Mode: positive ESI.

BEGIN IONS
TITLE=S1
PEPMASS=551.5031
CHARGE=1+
551.504 50 C35H67O4+ precursor
109.102 56 C8H13+
95.086 82 C7H11+
85.102 45 C6H13+
83.086 56 C6H11+
81.070 76 C6H9+
71.086 75 C5H11+
69.070 53 C5H9+
67.055 40 C5H7+
57.071 100 C4H9+
END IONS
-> Ion formula probably C35H67O4+. Retention 356 s.

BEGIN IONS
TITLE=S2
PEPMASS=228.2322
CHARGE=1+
228.232 100 C14H30NO+ precursor
219.887 13
176.225 2
107.984 2
85.101 2 C6H13+ (C8H17NO lost)
71.086 4 C5H11+ (C9H19NO lost)
60.045 14 C2H6NO+ (C12H24 lost)
57.071 5 C4H9+ (C10H21NO lost)
END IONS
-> Ion C14H30NO+, likely [M+H]+ of C14H29NO; structure open. (p = 0.71). Retention 358 s.
Structure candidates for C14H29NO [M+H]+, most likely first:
- N-dodecylacetamide, CCCCCCCCCCCCNC(C)=O: 0.10
- Tetradecanamide, CCCCCCCCCCCCCC(N)=O: 0.03
- CC(=O)NCCCCCCCCCC(C)C (in silico): 0.03
- other: 0.84

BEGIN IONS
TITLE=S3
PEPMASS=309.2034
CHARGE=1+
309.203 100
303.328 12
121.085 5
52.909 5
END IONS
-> The ion is C16H30NaO4+. This scan alone may not settle the call. Retention 360 s.

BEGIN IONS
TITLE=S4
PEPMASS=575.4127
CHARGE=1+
575.413 100 C29H60NaO9+ precursor
219.129 21
109.101 12 C8H13+
95.086 23 C7H11+
85.102 10 C6H13+
83.086 9 C6H11+
81.070 28 C6H9+
71.086 17 C5H11+
67.055 24 C5H7+
57.071 22 C4H9+
END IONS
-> Ion formula probably C29H60NaO9+. Likely class: Organooxygen compounds. Another ion of the same compound would help confirm this. (p = 0.75). Retention 361 s.

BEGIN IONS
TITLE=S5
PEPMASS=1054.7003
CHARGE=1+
483.343 36 C26H47N2O6+
441.271 16
370.258 71
342.264 16 C19H36NO4+
240.232 21 C15H30NO+
227.175 29 C12H23N2O2+
199.181 27 C11H23N2O+
102.055 37 C4H8NO2+
86.097 100 C5H12N+
84.045 19 C4H6NO+
END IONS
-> [M+H]+ of C53H95N7O14; a weak lead is CCC(C)CCCCCCCCC(O)CC(=O)NC(CCC(=O)O)C(=O)NC(CC(C)C)C(=O)NC(CC(C)C)C(=O)NC(C(=O)NC(CC(=O)O)C(=O)NC(CC(C)C)C(=O)NC(CC(C)C)C(=O)O)C(C)C or something close to it. Likely class: Carboxylic acids and derivatives. (p = 0.52). Retention 363 s.
Structure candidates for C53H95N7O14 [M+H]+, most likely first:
- CCC(C)CCCCCCCCC(O)CC(=O)NC(CCC(=O)O)C(=O)NC(CC(C)C)C(=O)NC(CC(C)C)C(=O)NC(C(=O)NC(CC(=O)O)C(=O)NC(CC(C)C)C(=O)NC(CC(C)C)C(=O)O)C(C)C: 0.19
- CC(C)CCCCCCCCCC(O)CC(=O)NC(CCC(=O)O)C(=O)NC(CC(C)C)C(=O)NC(CC(C)C)C(=O)NC(C(=O)NC(CC(=O)O)C(=O)NC(CC(C)C)C(=O)NC(CC(C)C)C(=O)O)C(C)C: 0.12
- Gageostatin B, CCC(C)CC(C)CCCCCC(O)CC(=O)NC(CCC(=O)O)C(=O)NC(CC(C)C)C(=O)NC(CC(C)C)C(=O)NC(C(=O)NC(CC(=O)O)C(=O)NC(CC(C)C)C(=O)NC(CC(C)C)C(=O)O)C(C)C: 0.05
- other: 0.64

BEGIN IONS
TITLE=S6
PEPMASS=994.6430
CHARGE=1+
441.276 11
328.211 11
310.202 16 C17H28NO4+
227.175 18 C12H23N2O2+
201.123 18 C9H17N2O3+
199.180 23 C11H23N2O+
102.055 12 C4H8NO2+
86.097 100 C5H12N+
84.045 20 C4H6NO+
72.081 16 C4H10N+
END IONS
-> Ion C50H88N7O13+, likely [M+H]+ of C50H87N7O13; structure open. Likely class: Peptidomimetics. (p = 0.95). Retention 364 s.
Structure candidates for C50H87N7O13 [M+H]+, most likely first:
- CCCCCCCCCC1CC(=O)NC(CCC(=O)O)C(=O)NC(CC(C)C)C(=O)NC(CC(C)C)C(=O)NC(C(C)C)C(=O)NC(CC(=O)O)C(=O)NC(CC(C)C)C(=O)NC(CC(C)C)C(=O)O1: 0.23
- Lipopeptide NO, CC(C)CCCCCCC1CC(=O)NC(CCC(=O)O)C(=O)NC(CC(C)C)C(=O)NC(CC(C)C)C(=O)NC(C(C)C)C(=O)NC(CC(=O)O)C(=O)NC(CC(C)C)C(=O)NC(CC(C)C)C(=O)O1: 0.20
- other: 0.57

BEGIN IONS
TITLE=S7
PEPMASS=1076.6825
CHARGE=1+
1076.682 100 C53H95N7NaO14+ precursor
963.604 14
850.515 13
832.505 17
707.429 22
594.347 15
481.264 22
463.253 12
391.268 25
320.230 17 C13H30N5O4+
END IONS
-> [M+Na]+ of C53H95N7O14; a weak lead is CCC(C)CCCCCCCCC(O)CC(=O)NC(CCC(=O)O)C(=O)NC(CC(C)C)C(=O)NC(CC(C)C)C(=O)NC(C(=O)NC(CC(=O)O)C(=O)NC(CC(C)C)C(=O)NC(CC(C)C)C(=O)O)C(C)C or something close to it. Likely class: Carboxylic acids and derivatives. (p = 0.51). Retention 364 s.
Structure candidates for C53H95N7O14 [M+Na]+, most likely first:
- CC(C)CCCCCCCCCC(O)CC(=O)NC(CCC(=O)O)C(=O)NC(CC(C)C)C(=O)NC(CC(C)C)C(=O)NC(C(=O)NC(CC(=O)O)C(=O)NC(CC(C)C)C(=O)NC(CC(C)C)C(=O)O)C(C)C: 0.14
- CCC(C)CCCCCCCCC(O)CC(=O)NC(CCC(=O)O)C(=O)NC(CC(C)C)C(=O)NC(CC(C)C)C(=O)NC(C(=O)NC(CC(=O)O)C(=O)NC(CC(C)C)C(=O)NC(CC(C)C)C(=O)O)C(C)C: 0.13
- Gageostatin B, CCC(C)CC(C)CCCCCC(O)CC(=O)NC(CCC(=O)O)C(=O)NC(CC(C)C)C(=O)NC(CC(C)C)C(=O)NC(C(=O)NC(CC(=O)O)C(=O)NC(CC(C)C)C(=O)NC(CC(C)C)C(=O)O)C(C)C: 0.03
- other: 0.70

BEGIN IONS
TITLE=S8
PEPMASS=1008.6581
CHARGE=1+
342.234 13 C26H30+•
328.186 11
324.217 17 C18H30NO4+
227.175 22 C12H23N2O2+
201.123 18 C9H17N2O3+
199.180 23 C11H23N2O+
102.055 13 C4H8NO2+
86.097 100 C5H12N+
84.045 18 C4H6NO+
72.081 12 C4H10N+
END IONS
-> Ion C51H90N7O13+, likely [M+H]+ of C51H89N7O13; structure open. (p = 0.99). Retention 366 s.
Structure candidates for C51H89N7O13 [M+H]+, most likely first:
- Surfactin A, CC(C)CCCCCCCC1CC(=O)NC(CCC(=O)O)C(=O)NC(CC(C)C)C(=O)NC(CC(C)C)C(=O)NC(C(C)C)C(=O)NC(CC(=O)O)C(=O)NC(CC(C)C)C(=O)NC(CC(C)C)C(=O)O1: 0.30
- CCC(C)CCCCCCC1CC(=O)NC(CCC(=O)O)C(=O)NC(CC(C)C)C(=O)NC(CC(C)C)C(=O)NC(C(C)C)C(=O)NC(CC(=O)O)C(=O)NC(CC(C)C)C(=O)NC(C(C)CC)C(=O)O1: 0.16
- CCC(C)CCCCCCC1CC(=O)NC(CCC(=O)O)C(=O)NC(CC(C)C)C(=O)NC(CC(C)C)C(=O)NC(C(C)C)C(=O)NC(CC(=O)O)C(=O)NC(CC(C)C)C(=O)NC(CC(C)C)C(=O)O1: 0.16
- CCC(C)C1NC(=O)C(CC(C)C)NC(=O)C(CC(=O)O)NC(=O)C(C(C)C)NC(=O)C(CC(C)C)NC(=O)C(CC(C)C)NC(=O)C(CCC(=O)O)NC(=O)CC(CCCCCCCC(C)C)OC1=O: 0.13
- other: 0.25

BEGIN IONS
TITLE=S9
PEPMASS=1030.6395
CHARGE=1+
1030.640 100 C51H89N7NaO13+ precursor
917.556 8 C45H78N6NaO12+ (C6H11NO lost)
786.461 8
714.477 10
707.431 8
643.440 8
594.347 9
481.263 12
391.268 19
320.231 11
END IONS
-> Ion C51H89N7NaO13+, likely [M+Na]+ of C51H89N7O13; structure open. (p = 0.97). Retention 367 s.
Structure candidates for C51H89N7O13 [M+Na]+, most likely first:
- Surfactin A, CC(C)CCCCCCCC1CC(=O)NC(CCC(=O)O)C(=O)NC(CC(C)C)C(=O)NC(CC(C)C)C(=O)NC(C(C)C)C(=O)NC(CC(=O)O)C(=O)NC(CC(C)C)C(=O)NC(CC(C)C)C(=O)O1: 0.10
- CCC(C)C1NC(=O)C(CC(C)C)NC(=O)C(CC(=O)O)NC(=O)C(C(C)C)NC(=O)C(CC(C)C)NC(=O)C(CC(C)C)NC(=O)C(CCC(=O)O)NC(=O)CC(CCCCCCCC(C)C)OC1=O: 0.10
- CCC(C)CCCCCCC1CC(=O)NC(CCC(=O)O)C(=O)NC(CC(C)C)C(=O)NC(CC(C)C)C(=O)NC(C(C)C)C(=O)NC(CC(=O)O)C(=O)NC(CC(C)C)C(=O)NC(C(C)CC)C(=O)O1: 0.09
- Gageostatin C, CCC(C)CC(C)CCCC=CC(=O)NC(CCC(=O)O)C(=O)NC(CC(C)C)C(=O)NC(CC(C)C)C(=O)NC(C(=O)NC(CC(=O)O)C(=O)NC(CC(C)C)C(=O)NC(CC(C)C)C(=O)O)C(C)C: 0.08
- CCC(C)CCCCCCC1CC(=O)NC(CCC(=O)O)C(=O)NC(CC(C)C)C(=O)NC(CC(C)C)C(=O)NC(C(C)C)C(=O)NC(CC(=O)O)C(=O)NC(CC(C)C)C(=O)NC(CC(C)C)C(=O)O1: 0.05
- other: 0.58

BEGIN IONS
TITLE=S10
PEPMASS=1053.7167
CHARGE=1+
685.450 15
441.269 14
324.217 17 C18H30NO4+
227.176 21 C12H23N2O2+
217.768 19
201.124 20 C9H17N2O3+
199.180 26 C11H23N2O+
102.055 17 C4H8NO2+
86.097 100 C5H12N+
84.045 21 C4H6NO+
END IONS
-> [M+NH4]+ of C53H93N7O13; a weak lead is CCCCCCCCCCCCC1CC(=O)NC(CCC(=O)O)C(=O)NC(CC(C)C)C(=O)NC(CC(C)C)C(=O)NC(C(C)C)C(=O)NC(CC(=O)O)C(=O)NC(CC(C)C)C(=O)NC(CC(C)C)C(=O)O1 or something close to it. Likely class: Peptidomimetics. (p = 0.52). Retention 367 s.

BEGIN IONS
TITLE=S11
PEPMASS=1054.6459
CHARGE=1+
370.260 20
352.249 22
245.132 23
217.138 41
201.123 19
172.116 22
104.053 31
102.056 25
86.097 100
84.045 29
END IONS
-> Small ions: 102.056 C4H8NO2+, 86.097 C5H12N+, 84.045 C4H6NO+. Often a marker: 86.097 (leucine or isoleucine immonium), 84.045 (glutamate or glutamine fragment); isomers are possible. Retention 371 s.

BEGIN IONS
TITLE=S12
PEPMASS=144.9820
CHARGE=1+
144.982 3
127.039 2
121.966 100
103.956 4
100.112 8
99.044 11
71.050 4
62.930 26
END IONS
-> Likely inorganic or metal-containing ion. (p = 0.80). Retention 371 s.

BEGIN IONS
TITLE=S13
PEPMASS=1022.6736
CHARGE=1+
441.271 12
356.243 16 C19H34NO5+
338.233 18 C19H32NO4+
227.175 24 C12H23N2O2+
201.123 19 C9H17N2O3+
199.180 25 C11H23N2O+
102.055 14 C4H8NO2+
86.097 100 C5H12N+
84.045 18 C4H6NO+
72.081 12 C4H10N+
END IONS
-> Ion C52H92N7O13+, likely [M+H]+ of C52H91N7O13; structure open. Likely class: Peptidomimetics. (p = 1.00). Retention 371 s.
Structure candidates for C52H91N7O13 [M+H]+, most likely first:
- Surfactin B, CC(C)CCCCCCCCC1CC(=O)NC(CCC(=O)O)C(=O)NC(CC(C)C)C(=O)NC(CC(C)C)C(=O)NC(C(C)C)C(=O)NC(CC(=O)O)C(=O)NC(CC(C)C)C(=O)NC(CC(C)C)C(=O)O1: 0.30
- CCC(C)CCCCCCCC1CC(=O)NC(CCC(=O)O)C(=O)NC(CC(C)C)C(=O)NC(CC(C)C)C(=O)NC(C(C)C)C(=O)NC(CC(=O)O)C(=O)NC(CC(C)C)C(=O)NC(CC(C)C)C(=O)O1: 0.17
- CCC(C)C1NC(=O)C(CC(C)C)NC(=O)C(CC(=O)O)NC(=O)C(C(C)C)NC(=O)C(CC(C)C)NC(=O)C(CC(C)C)NC(=O)C(CCC(=O)O)NC(=O)CC(CCCCCCCCC(C)C)OC1=O: 0.16
- Surfactin, CCCCCCCCCCCC1CC(=O)NC(CCC(=O)O)C(=O)NC(CC(C)C)C(=O)NC(CC(C)C)C(=O)NC(C(C)C)C(=O)NC(CC(=O)O)C(=O)NC(CC(C)C)C(=O)NC(CC(C)C)C(=O)O1: 0.09
- other: 0.28

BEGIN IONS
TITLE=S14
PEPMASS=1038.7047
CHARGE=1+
467.348 24
441.270 13
354.264 34 C20H36NO4+
227.176 18 C12H23N2O2+
201.124 13 C9H17N2O3+
199.181 18 C11H23N2O+
102.055 20 C4H8NO2+
86.097 100 C5H12N+
84.045 11 C4H6NO+
72.081 10 C4H10N+
END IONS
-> [M+H]+ of C53H95N7O13; a weak lead is CC(C)CCCCCCCCCCCC(=O)NC(CCC(=O)O)C(=O)NC(CC(C)C)C(=O)NC(CC(C)C)C(=O)NC(C(=O)NC(CC(=O)O)C(=O)NC(CC(C)C)C(=O)NC(CC(C)C)C(=O)O)C(C)C or something close to it. (p = 0.51). Retention 372 s.
Structure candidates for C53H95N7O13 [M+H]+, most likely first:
- CC(C)CCCCCCCCCCCC(=O)NC(CCC(=O)O)C(=O)NC(CC(C)C)C(=O)NC(CC(C)C)C(=O)NC(C(=O)NC(CC(=O)O)C(=O)NC(CC(C)C)C(=O)NC(CC(C)C)C(=O)O)C(C)C: 0.24
- CCCCCCCCCCCCCCC(=O)NC(CCC(=O)O)C(=O)NC(CC(C)C)C(=O)NC(CC(C)C)C(=O)NC(C(=O)NC(CC(=O)O)C(=O)NC(CC(C)C)C(=O)NC(CC(C)C)C(=O)O)C(C)C (in silico): 0.03
- other: 0.73

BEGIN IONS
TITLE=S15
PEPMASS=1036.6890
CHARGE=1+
370.258 13
352.248 15 C20H34NO4+
229.118 10 C10H17N2O4+
227.175 20 C12H23N2O2+
201.123 18 C9H17N2O3+
199.180 23 C11H23N2O+
102.055 16 C4H8NO2+
86.097 100 C5H12N+
84.045 21 C4H6NO+
72.081 12 C4H10N+
END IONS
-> Ion C53H94N7O13+, likely [M+H]+ of C53H93N7O13; structure open. Likely class: Peptidomimetics. (p = 1.00). Retention 373 s.
Structure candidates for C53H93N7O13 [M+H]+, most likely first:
- Surfactin C, CC(C)CCCCCCCCCC1CC(O)=NC(CCC(=O)O)C(O)=NC(CC(C)C)C(O)=NC(CC(C)C)C(O)=NC(C(C)C)C(O)=NC(CC(=O)O)C(O)=NC(CC(C)C)C(O)=NC(CC(C)C)C(=O)O1: 0.30
- CCCCCCCCCCCCC1CC(=O)NC(CCC(=O)O)C(=O)NC(CC(C)C)C(=O)NC(CC(C)C)C(=O)NC(C(C)C)C(=O)NC(CC(=O)O)C(=O)NC(CC(C)C)C(=O)NC(CC(C)C)C(=O)O1: 0.15
- CC(C)CCCCCCCCCCC1OC(=O)C(CC(C)C)NC(=O)C(CC(C)C)NC(=O)C(CC(=O)O)NC(=O)C(C(C)C)NC(=O)C(CC(C)C)NC(=O)C(CC(C)C)NC(=O)C(CCC(=O)O)NC1=O: 0.07
- CCC(C)CCCCCCCCC1CC(O)=NC(CCC(=O)O)C(O)=NC(CC(C)C)C(O)=NC(CC(C)C)C(O)=NC(C(C)C)C(O)=NC(CC(=O)O)C(O)=NC(CC(C)C)C(O)=NC(CC(C)C)C(=O)O1: 0.06
- CCC(C)CCCCCCCCC1CC(=O)NC(CCC(=O)O)C(=O)NC(CC(C)C)C(=O)NC(CC(C)C)C(=O)NC(C(C)C)C(=O)NC(CC(=O)O)C(=O)NC(CC(C)C)C(=O)NC(C(C)CC)C(=O)O1: 0.05
- other: 0.37

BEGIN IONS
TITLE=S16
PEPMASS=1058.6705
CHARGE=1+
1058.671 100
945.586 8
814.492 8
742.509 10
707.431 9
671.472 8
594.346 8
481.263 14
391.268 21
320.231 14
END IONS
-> Ion C53H93N7NaO13+, likely [M+Na]+ of C53H93N7O13; structure open. Likely class: Peptidomimetics. (p = 0.99). Retention 374 s.
Structure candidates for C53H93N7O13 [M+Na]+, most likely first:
- Surfactin C, CC(C)CCCCCCCCCC1CC(O)=NC(CCC(=O)O)C(O)=NC(CC(C)C)C(O)=NC(CC(C)C)C(O)=NC(C(C)C)C(O)=NC(CC(=O)O)C(O)=NC(CC(C)C)C(O)=NC(CC(C)C)C(=O)O1: 0.30
- CC(C)CCCCCCCCCCC1OC(=O)C(CC(C)C)NC(=O)C(CC(C)C)NC(=O)C(CC(=O)O)NC(=O)C(C(C)C)NC(=O)C(CC(C)C)NC(=O)C(CC(C)C)NC(=O)C(CCC(=O)O)NC1=O: 0.10
- CCCCCCCCCCCCC1CC(=O)NC(CCC(=O)O)C(=O)NC(CC(C)C)C(=O)NC(CC(C)C)C(=O)NC(C(C)C)C(=O)NC(CC(=O)O)C(=O)NC(CC(C)C)C(=O)NC(CC(C)C)C(=O)O1: 0.10
- CCC(C)CCCCCCCCC1CC(O)=NC(CCC(=O)O)C(O)=NC(CC(C)C)C(O)=NC(CC(C)C)C(O)=NC(C(C)C)C(O)=NC(CC(=O)O)C(O)=NC(CC(C)C)C(O)=NC(CC(C)C)C(=O)O1: 0.06
- CCC(C)CCCCCCCCC1CC(=O)NC(CCC(=O)O)C(=O)NC(CC(C)C)C(=O)NC(CC(C)C)C(=O)NC(C(C)C)C(=O)NC(CC(=O)O)C(=O)NC(CC(C)C)C(=O)NC(C(C)CC)C(=O)O1: 0.06
- other: 0.38

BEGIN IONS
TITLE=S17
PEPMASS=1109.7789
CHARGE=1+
685.449 17
441.271 15
370.259 18
352.248 19
227.175 22 C12H23N2O2+
201.123 19 C9H17N2O3+
199.180 25 C11H23N2O+
102.055 16 C4H8NO2+
86.097 100 C5H12N+
84.045 20 C4H6NO+
END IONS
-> Ion C57H105N8O13+, likely [M+NH4]+ of C57H101N7O13; structure open. Likely class: Peptidomimetics. (p = 0.89). Retention 375 s.

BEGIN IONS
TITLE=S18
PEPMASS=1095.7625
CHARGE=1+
671.436 17
441.271 17
370.258 23
352.249 19
227.175 27
201.124 22 C9H17N2O3+
199.181 24 C11H23N2O+
102.055 18 C4H8NO2+
86.097 100 C5H12N+
84.045 20 C4H6NO+
END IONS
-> Ion formula probably C56H103N8O13+. (p = 0.53). Retention 377 s.

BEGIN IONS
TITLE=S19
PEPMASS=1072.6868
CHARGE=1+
1072.688 100 C54H95N7NaO13+ precursor
959.605 9
846.517 7 C37H73N7NaO13+
828.510 8
756.526 11
685.486 9
481.263 8
405.283 7
391.268 14
320.231 8 C16H31N3NaO2+
END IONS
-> [M+Na]+ of C54H95N7O13; probably Surfactin D, CC(C)CCCCCCCCCCC1CC(=O)NC(CCC(=O)O)C(=O)NC(CC(C)C)C(=O)NC(CC(C)C)C(=O)NC(C(C)C)C(=O)NC(CC(=O)O)C(=O)NC(CC(C)C)C(=O)NC(CC(C)C)C(=O)O1 or a near isomer. (p = 0.82). Retention 379 s.
Structure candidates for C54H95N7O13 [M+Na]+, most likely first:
- CCC(C)CCCCCCCCC1CC(=O)NC(CCC(=O)OC)C(=O)NC(CC(C)C)C(=O)NC(CC(C)C)C(=O)NC(C(C)C)C(=O)NC(CC(=O)O)C(=O)NC(CC(C)C)C(=O)NC(CC(C)C)C(=O)O1: 0.08
- Surfactin D, CC(C)CCCCCCCCCCC1CC(=O)NC(CCC(=O)O)C(=O)NC(CC(C)C)C(=O)NC(CC(C)C)C(=O)NC(C(C)C)C(=O)NC(CC(=O)O)C(=O)NC(CC(C)C)C(=O)NC(CC(C)C)C(=O)O1: 0.04
- CCC(C)C1NC(=O)C(CC(C)C)NC(=O)C(CC(=O)O)NC(=O)C(C(C)C)NC(=O)C(CC(C)C)NC(=O)C(CC(C)C)NC(=O)C(CCC(=O)O)NC(=O)CC(CCCCCCCCCCC(C)C)OC1=O (in silico): 0.03
- other: 0.85

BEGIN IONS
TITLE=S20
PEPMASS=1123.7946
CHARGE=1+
685.443 19 C39H61N2O8+
384.272 23
366.263 18 C17H32N7O2+
328.187 17 C15H26N3O5+
227.176 26 C12H23N2O2+
199.181 29 C11H23N2O+
185.165 14 C10H21N2O+
102.055 17 C4H8NO2+
86.097 100 C5H12N+
84.045 21 C4H6NO+
END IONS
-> Ion C58H107N8O13+, likely [M+NH4]+ of C58H103N7O13; structure open. (p = 0.79). Retention 380 s.

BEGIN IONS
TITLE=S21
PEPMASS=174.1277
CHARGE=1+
174.128 100 C12H16N+ precursor
160.165 3
159.105 7 C11H13N+•
145.089 5 C10H11N+•
144.081 2 C10H10N+ (C2H6 lost)
132.081 21 C9H10N+ (C3H6 lost)
118.065 10 C8H8N+ (C4H8 lost)
83.866 3
50.946 2
END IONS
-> Likely 2,2,4-Trimethyl-1,2-dihydroquinoline, CC1=CC(C)(C)Nc2ccccc21 (C12H15N, [M+H]+). (p = 0.84). Retention 385 s.
Structure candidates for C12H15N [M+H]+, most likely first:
- 2,2,4-Trimethyl-1,2-dihydroquinoline, CC1=CC(C)(C)Nc2ccccc21: 0.84
- other: 0.16

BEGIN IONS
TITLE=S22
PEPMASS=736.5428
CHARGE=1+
624.950 3
607.386 3
551.332 5
495.267 12 C35H36NaO+
439.202 8
383.141 4
303.342 5
303.307 4
74.097 100 C4H12N+
57.071 12 C4H9+
END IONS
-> Ion formula probably C51H71NNaO+. This scan alone may not settle the call. (p = 0.85). Retention 390 s.

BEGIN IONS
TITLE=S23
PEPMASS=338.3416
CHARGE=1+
338.342 38 C22H44NO+ precursor
111.117 34 C8H15+
97.102 82 C7H13+
95.086 46 C7H11+
83.086 100 C6H11+
81.070 50 C6H9+
71.086 46 C5H11+
69.071 98 C5H9+
57.071 77 C4H9+
55.055 37 C4H7+
END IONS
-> Ion C22H44NO+, likely [M+H]+ of C22H43NO; structure open. Likely class: Fatty Acyls. (p = 0.93). Retention 391 s.

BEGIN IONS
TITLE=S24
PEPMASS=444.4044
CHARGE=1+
252.151 6
218.925 31
218.899 11
194.109 5
166.965 5
86.006 5
77.955 5
74.097 100 C4H12N+
57.071 12 C4H9+
53.906 5
END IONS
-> The ion is C26H54NO4+. This scan alone may not settle the call. (p = 0.92). Retention 394 s.
Structure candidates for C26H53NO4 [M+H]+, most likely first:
- (1-hydroxy-3-octadecoxypropan-2-yl) N-butylcarbamate, CCCCCCCCCCCCCCCCCCOCC(CO)OC(=O)NCCCC: 0.18
- other: 0.82

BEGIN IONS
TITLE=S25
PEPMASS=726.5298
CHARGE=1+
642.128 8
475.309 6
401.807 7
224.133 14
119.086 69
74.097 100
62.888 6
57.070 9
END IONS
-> Small ions: 119.086 C9H11+, 74.097 C4H12N+, 57.070 C4H9+. Retention 407 s.

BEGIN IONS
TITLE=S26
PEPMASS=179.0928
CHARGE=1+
179.092 19 C8H11N4O+ precursor
137.083 100 C6H9N4+ (C2H2O lost)
97.040 8 C4H5N2O+ (C4H6N2 lost)
95.061 30 C5H7N2+ (C3H4N2O lost)
68.050 8 C4H6N+ (C4H5N3O lost)
56.014 10 C2H2NO+ (C6H9N3 lost)
END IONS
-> Ion C8H11N4O+, likely [M+H]+ of C8H10N4O; structure open. (p = 0.90). Retention 485 s.

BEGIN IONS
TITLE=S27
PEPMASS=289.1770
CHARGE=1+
224.125 16
221.090 6
166.098 100 C8H12N3O+ (C6H9N3 lost)
148.086 8 C8H10N3+ (C6H11N3O lost)
139.011 6
124.087 84 C6H10N3+ (C8H11N3O lost)
105.124 5
END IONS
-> Ion C14H21N6O+, likely [M+H]+ of C14H20N6O; structure open. (p = 0.88). Retention 487 s.

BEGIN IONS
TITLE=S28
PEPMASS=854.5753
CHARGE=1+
551.503 100 C35H67O4+
303.327 12
220.036 12 C7H11NO5P+
109.101 24 C8H13+
97.101 16 C7H13+
95.086 23 C7H11+
83.086 24 C6H11+
81.070 29 C6H9+
71.086 22 C5H11+
69.070 15 C5H9+
END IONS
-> Ion C43H85NO13P+, likely [M+H]+ of C43H84NO13P; structure open. Likely class: Glycerophospholipids. (p = 0.82). Retention 488 s.
Structure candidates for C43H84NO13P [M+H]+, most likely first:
- CCCCCCCCCCCCCCCC(=O)OCC(COP(=O)(O)OCCNCC1(O)OCC(O)C(O)C1O)OC(=O)CCCCCCCCCCCCCCC: 0.60
- other: 0.40

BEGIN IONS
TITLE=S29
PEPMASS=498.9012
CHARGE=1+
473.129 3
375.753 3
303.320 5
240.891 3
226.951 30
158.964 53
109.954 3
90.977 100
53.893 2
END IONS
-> Probably not a sample metabolite as such: salt cluster ion, C7H3O10F6Na6+. (p = 0.96). Retention 488 s.

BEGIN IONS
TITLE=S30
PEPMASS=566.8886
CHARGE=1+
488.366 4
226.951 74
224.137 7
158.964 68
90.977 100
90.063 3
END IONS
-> Likely inorganic or metal-containing ion. (p = 0.80). Retention 488 s.

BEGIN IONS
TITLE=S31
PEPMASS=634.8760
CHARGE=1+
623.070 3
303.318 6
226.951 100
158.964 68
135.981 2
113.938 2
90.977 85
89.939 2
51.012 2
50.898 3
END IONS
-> Likely inorganic or metal-containing ion. (p = 0.80). Retention 489 s.

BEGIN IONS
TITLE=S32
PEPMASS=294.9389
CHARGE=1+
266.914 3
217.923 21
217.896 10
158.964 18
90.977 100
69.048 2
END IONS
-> Likely inorganic or metal-containing ion. (p = 0.80). Retention 489 s.

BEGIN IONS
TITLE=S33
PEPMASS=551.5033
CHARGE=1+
551.504 43 C35H67O4+ precursor
109.102 52 C8H13+
97.102 43 C7H13+
95.086 98 C7H11+
85.102 42 C6H13+
83.086 50 C6H11+
81.070 80 C6H9+
71.086 84 C5H11+
69.071 48 C5H9+
57.071 100 C4H9+
END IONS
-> Ion formula probably C35H67O4+. Retention 492 s.

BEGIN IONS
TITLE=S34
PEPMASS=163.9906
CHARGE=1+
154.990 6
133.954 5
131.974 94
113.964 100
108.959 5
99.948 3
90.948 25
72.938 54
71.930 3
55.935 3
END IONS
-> Likely inorganic or metal-containing ion. (p = 0.80). Retention 492 s.

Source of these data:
Organisms in the study include: Botrytis cinerea, Bacillus subtilis
Acquired on: Q Exactive HF
Study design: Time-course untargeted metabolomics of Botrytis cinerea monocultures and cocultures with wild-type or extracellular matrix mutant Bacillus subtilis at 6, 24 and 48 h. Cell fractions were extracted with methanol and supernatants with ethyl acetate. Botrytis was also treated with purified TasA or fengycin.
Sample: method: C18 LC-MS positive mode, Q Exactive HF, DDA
Project: Botrytis-Bacillus - Interaction
